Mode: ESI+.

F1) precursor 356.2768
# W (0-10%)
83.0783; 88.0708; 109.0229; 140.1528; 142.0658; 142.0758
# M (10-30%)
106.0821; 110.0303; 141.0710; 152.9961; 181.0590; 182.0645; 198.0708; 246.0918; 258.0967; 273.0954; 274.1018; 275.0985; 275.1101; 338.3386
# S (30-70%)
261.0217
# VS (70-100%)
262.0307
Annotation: The ion is C18H39NNaO4+. This ion alone may not settle the call. Some main peaks are unassigned, so the spectrum may be mixed. Eluted at 86 s.

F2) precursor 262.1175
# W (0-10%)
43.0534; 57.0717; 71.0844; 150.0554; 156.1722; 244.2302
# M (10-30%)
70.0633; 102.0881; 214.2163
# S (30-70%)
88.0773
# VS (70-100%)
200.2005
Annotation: Fragments with one fitting formula: 71.0844 C5H11+, 43.0534 C3H7+. The spectrum may be mixed. Eluted at 84 s.

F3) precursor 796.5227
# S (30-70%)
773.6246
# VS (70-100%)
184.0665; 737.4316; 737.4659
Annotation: Best ion formula, uncertain: C45H76NNaO7P+. This ion alone may not settle the call. The spectrum may be mixed. Eluted at 86 s.

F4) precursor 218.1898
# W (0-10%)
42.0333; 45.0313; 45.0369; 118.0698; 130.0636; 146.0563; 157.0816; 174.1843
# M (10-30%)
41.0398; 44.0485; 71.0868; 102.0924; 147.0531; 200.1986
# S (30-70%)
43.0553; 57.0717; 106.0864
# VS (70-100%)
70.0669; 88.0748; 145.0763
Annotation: Fragments with one fitting formula: 44.0485 C2H6N+, 43.0553 C3H7+, 42.0333 C2H4N+, 41.0398 C3H5+. Eluted at 85 s.

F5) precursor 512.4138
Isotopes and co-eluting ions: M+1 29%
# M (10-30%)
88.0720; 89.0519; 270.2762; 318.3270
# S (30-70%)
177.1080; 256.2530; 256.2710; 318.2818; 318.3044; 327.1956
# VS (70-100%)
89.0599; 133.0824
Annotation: The ion is C26H58NO8+. This scan alone may not settle the call. Some main peaks are unassigned, so the spectrum may be mixed. Eluted at 88 s.

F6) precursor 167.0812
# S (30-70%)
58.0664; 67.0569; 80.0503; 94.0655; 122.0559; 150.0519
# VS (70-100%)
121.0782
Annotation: The ion is C8H11N2O2+. This ion alone may not settle the call. The spectrum may be mixed. Eluted at 88 s.

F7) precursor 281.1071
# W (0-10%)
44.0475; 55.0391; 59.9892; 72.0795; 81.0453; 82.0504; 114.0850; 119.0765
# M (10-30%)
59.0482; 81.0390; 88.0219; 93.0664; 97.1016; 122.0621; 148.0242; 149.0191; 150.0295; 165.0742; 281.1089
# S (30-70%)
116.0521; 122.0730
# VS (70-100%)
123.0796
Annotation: [M+H]+ of C12H16N4O2S; best candidate, uncertain: Cc1ncc(Cn2c(C)c(CCO)sc2=O)c(N)n1. This scan alone may not settle the call. Confidence 0.53. The spectrum may be mixed. Eluted at 82 s.
Peak formulas, by exact mass: 59.0482 C3H7O+; 59.9892 CH2NS+; 72.0795 C4H10N+; 81.0453 C4H5N2+; 88.0219 C3H6NS+; 93.0664 C2H9N2O2+; 97.1016 C7H13+; 116.0521 C5H10NS+; 122.0621 C4H12NOS+; 123.0796 C8H11O+; 150.0295 C6H4N3O2+; 165.0742 C10H13S+; 281.1089 C12H17N4O2S+ precursor
Chance of each structure for C12H16N4O2S [M+H]+: Cc1ncc(Cn2c(C)c(CCO)sc2=O)c(N)n1, p=53%; something else, p=47%

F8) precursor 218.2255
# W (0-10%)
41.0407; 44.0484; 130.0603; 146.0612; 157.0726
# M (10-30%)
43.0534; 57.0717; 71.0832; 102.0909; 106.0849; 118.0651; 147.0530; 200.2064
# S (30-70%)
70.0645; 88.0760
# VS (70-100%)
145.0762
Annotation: No annotation. Eluted at 80 s.

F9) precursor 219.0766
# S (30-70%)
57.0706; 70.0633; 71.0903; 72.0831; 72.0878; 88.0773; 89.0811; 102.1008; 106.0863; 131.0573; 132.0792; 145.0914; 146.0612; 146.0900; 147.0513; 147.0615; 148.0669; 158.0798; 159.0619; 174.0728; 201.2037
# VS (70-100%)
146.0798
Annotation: Fragments with one fitting formula: 146.0798 C6H12NO3+, 57.0706 C4H9+. The spectrum may be mixed. Eluted at 82 s.

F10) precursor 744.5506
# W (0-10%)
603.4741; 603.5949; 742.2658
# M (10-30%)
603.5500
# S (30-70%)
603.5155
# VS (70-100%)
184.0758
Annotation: C41H79NO8P+; most likely C41H78NO8P as [M+H]+. No structure assigned. Confidence 0.80. Eluted at 83 s.
Peak formulas, by exact mass: 184.0758 C12H10NO+; 603.4741 C34H68O6P+

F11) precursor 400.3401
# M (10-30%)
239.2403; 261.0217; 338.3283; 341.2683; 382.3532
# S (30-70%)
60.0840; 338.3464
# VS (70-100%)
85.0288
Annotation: Best ion formula, uncertain: C23H46NO4+. This scan alone may not settle the call. The spectrum may be mixed. Eluted at 86 s.

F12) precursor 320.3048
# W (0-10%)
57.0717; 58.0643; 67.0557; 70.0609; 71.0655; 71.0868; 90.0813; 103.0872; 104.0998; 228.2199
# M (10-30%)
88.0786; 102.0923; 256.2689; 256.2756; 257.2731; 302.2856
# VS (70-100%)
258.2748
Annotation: Fragments with one fitting formula: 103.0872 C4H11N2O+, 102.0923 C5H12NO+, 71.0868 C5H11+, 58.0643 C3H8N+. Eluted at 80 s.

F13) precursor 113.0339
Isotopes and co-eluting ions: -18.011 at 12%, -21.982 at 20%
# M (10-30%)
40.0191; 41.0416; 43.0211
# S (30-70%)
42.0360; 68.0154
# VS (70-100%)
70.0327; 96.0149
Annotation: The ion is C4H5N2O2+. Some main peaks are unassigned, so the spectrum may be mixed. Eluted at 84 s.

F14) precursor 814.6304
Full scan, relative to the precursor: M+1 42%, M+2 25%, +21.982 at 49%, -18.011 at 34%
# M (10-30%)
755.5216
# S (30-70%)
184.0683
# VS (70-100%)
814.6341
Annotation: Best ion formula, uncertain: C46H89NO8P+. This scan alone may not settle the call. Eluted at 84 s.

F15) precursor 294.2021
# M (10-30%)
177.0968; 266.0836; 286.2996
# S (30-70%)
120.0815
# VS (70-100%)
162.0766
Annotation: Fragments with one fitting formula: 120.0815 C8H10N+. Candidate ion formulas, none certain: C12H28N3O5+ 0.12. The spectrum may be mixed. Eluted at 85 s.

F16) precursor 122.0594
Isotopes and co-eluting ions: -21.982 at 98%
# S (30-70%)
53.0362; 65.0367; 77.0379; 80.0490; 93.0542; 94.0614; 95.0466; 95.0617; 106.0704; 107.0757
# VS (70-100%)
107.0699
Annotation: The ion is C7H8NO+. May be an in-source fragment. Some main peaks are unassigned, so the spectrum may be mixed. Eluted at 88 s.

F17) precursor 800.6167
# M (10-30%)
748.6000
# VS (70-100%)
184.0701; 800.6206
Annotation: Best ion formula, uncertain: C45H87NO8P+. This scan alone may not settle the call. Eluted at 83 s.

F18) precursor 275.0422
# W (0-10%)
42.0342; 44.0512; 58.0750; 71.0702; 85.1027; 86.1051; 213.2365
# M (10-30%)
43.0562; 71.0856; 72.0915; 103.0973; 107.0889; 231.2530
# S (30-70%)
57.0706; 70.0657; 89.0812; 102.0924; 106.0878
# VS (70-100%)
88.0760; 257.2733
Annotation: Fragments with one fitting formula: 88.0760 C4H10NO+, 71.0856 C5H11+, 70.0657 C4H8N+, 57.0706 C4H9+. The spectrum may be mixed. Eluted at 72 s.

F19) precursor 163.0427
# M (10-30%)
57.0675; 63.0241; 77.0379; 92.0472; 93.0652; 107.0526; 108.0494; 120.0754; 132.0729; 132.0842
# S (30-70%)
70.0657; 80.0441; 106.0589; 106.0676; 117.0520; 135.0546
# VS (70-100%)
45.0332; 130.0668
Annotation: Fragments with one fitting formula: 45.0332 C2H5O+. The spectrum may be mixed. Eluted at 86 s.

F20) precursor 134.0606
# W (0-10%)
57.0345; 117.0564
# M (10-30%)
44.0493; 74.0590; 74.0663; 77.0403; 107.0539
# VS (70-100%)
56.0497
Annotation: The ion is C8H8NO+. This scan alone may not settle the call. The spectrum may be mixed. Eluted at 83 s.

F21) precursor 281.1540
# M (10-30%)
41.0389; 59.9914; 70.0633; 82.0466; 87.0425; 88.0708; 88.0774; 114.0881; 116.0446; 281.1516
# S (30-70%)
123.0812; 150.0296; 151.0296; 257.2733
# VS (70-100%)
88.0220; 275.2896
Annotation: Fragments with one fitting formula: 123.0812 C8H11O+, 87.0425 C4H7O2+, 41.0389 C3H5+. The spectrum may be mixed. Eluted at 72 s.

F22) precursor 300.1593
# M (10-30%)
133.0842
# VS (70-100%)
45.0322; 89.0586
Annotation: Fragments with one fitting formula: 89.0586 C4H9O2+, 45.0322 C2H5O+. The spectrum may be mixed. Eluted at 72 s.

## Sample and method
Source: Homo sapiens
MS platform: ABI Sciex 6600 TripleTOF
Strain: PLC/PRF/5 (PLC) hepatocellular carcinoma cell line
Genotype: wild type
Material: Cultured cells
This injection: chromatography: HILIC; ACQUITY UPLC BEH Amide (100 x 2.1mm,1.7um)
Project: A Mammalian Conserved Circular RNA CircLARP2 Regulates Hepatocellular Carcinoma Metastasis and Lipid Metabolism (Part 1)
